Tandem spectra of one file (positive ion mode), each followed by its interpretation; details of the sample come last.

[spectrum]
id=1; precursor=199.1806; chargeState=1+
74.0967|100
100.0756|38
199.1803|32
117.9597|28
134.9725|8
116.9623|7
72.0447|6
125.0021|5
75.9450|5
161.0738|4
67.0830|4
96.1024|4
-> Ion C11H23N2O+, likely [M+H]+ of C11H22N2O; structure open. This scan alone may not settle the call. Estimated probability 0.89. RT 4.5 min.
Peaks:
199.1803: C11H23N2O+ precursor
100.0756: C5H10NO+
74.0967: C4H12N+
72.0447: C3H6NO+
Chance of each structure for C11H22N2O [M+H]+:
3-cyclohexyl-1,1-diethylurea, CCN(CC)C(=O)NC1CCCCC1: 0.18
not listed: 0.82

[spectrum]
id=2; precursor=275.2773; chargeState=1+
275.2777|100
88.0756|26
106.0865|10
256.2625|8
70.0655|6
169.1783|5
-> Ion formula C16H36NO2+; adduct and structure open. Class: Fatty Acyls. The selected precursor is its M+1 isotope peak. Estimated probability 0.95. RT 5.2 min.

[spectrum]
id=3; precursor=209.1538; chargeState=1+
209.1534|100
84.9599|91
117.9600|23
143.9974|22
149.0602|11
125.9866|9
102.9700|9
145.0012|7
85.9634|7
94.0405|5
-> Best ion formula, uncertain: C13H21O2+. The call may need more than this one scan. Some main peaks are unassigned, so the spectrum may be mixed. RT 5.7 min.

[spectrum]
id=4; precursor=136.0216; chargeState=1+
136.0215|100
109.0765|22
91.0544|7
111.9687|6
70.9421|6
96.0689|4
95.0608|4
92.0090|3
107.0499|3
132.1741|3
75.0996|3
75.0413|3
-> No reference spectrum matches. No confident formula. RT 5.8 min.

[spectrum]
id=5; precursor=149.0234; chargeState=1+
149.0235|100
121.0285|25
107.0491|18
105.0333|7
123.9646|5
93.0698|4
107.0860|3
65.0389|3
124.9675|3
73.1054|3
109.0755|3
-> Best ion formula, uncertain: C8H5O3+. This scan alone may not settle the call. RT 5.9 min.

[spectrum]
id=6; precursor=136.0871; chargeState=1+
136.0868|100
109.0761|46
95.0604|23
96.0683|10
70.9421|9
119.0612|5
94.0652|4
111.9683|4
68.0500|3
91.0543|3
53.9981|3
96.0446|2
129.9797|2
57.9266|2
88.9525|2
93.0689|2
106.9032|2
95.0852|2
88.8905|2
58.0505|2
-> Ion formula C7H10N3+; adduct and structure open. This scan alone may not settle the call. Estimated probability 0.98. RT 8.6 min.
Peaks:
136.0868: C7H10N3+ precursor
119.0612: C7H7N2+
109.0761: C6H9N2+
95.0604: C5H7N2+
94.0652: C6H8N+
68.0500: C4H6N+

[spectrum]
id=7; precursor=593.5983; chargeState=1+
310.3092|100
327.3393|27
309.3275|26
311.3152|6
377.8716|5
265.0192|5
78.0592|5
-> Likely CCCCCCCCCCCCCCCCCC(=O)NCCNC(=O)CCCCCCCCCCCCCCCCC or a close isomer (C38H76N2O2, [M+H]+). Estimated probability 0.75. RT 8.8 min.
Peaks:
310.3092: C20H40NO+
309.3275: C20H41N2+
Chance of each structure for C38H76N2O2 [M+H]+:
CCCCCCCCCCCCCCCCCC(=O)NCCNC(=O)CCCCCCCCCCCCCCCCC: 0.75
not listed: 0.25

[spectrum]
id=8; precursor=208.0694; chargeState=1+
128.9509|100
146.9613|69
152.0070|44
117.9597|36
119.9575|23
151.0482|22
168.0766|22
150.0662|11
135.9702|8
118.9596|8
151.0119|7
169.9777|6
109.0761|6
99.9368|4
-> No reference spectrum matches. No confident formula. Precursor loses C4H8 to 152.0070. RT 8.9 min.

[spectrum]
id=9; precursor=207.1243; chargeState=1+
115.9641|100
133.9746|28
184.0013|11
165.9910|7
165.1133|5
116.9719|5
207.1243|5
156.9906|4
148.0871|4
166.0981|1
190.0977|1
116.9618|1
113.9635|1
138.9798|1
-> Best ion formula, uncertain: C10H15N4O+. This ion alone may not settle the call. Some main peaks are unassigned, so the spectrum may be mixed. RT 9.1 min.

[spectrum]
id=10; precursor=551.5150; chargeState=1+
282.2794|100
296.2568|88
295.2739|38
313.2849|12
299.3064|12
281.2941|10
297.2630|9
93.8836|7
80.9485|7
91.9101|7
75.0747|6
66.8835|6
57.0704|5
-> Best ion formula, uncertain: C34H67N2O3+. Estimated probability 0.84. RT 9.5 min.
Peaks:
313.2849: C18H37N2O2+
299.3064: C18H39N2O+
295.2739: C18H35N2O+
282.2794: C18H36NO+
281.2941: C18H37N2+
57.0704: C4H9+

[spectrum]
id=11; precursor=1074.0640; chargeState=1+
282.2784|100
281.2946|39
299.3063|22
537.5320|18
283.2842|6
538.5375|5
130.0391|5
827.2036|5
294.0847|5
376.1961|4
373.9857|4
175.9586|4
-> Best ion formula, uncertain: C68H137N4O4+. Estimated probability 0.84. RT 11.4 min.
Peaks:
299.3063: C18H39N2O+
282.2784: C18H36NO+
281.2946: C18H37N2+
130.0391: C7H4N3+
Chance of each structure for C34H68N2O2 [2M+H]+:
N-[2-(hexadecanoylamino)ethyl]hexadecanamide, CCCCCCCCCCCCCCCC(=O)NCCNC(=O)CCCCCCCCCCCCCCC: 0.30
2-pentyl-N-[2-(2-pentylundecanoylamino)ethyl]undecanamide, CCCCCCCCCC(CCCCC)C(=O)NCCNC(=O)C(CCCCC)CCCCCCCCC: 0.03
CCCCCCCCCCCCCCCC(=O)NCC(C)CNC(=O)CCCCCCCCCCCCC (in silico): 0.03
not listed: 0.64

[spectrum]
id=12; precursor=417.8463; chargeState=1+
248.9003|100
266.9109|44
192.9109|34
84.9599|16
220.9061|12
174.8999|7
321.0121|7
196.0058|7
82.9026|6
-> Reads as inorganic or metal-containing ion. Estimated probability 0.80. RT 12.0 min.

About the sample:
Mass spectrometer: Q Exactive
Study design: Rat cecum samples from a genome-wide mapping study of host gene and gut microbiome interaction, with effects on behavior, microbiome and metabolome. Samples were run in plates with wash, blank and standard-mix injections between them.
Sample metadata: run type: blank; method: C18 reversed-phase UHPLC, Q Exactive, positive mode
Study: SEED - Rat Cecum
Keywords: SEED, CMI, rat, cecum
MassIVE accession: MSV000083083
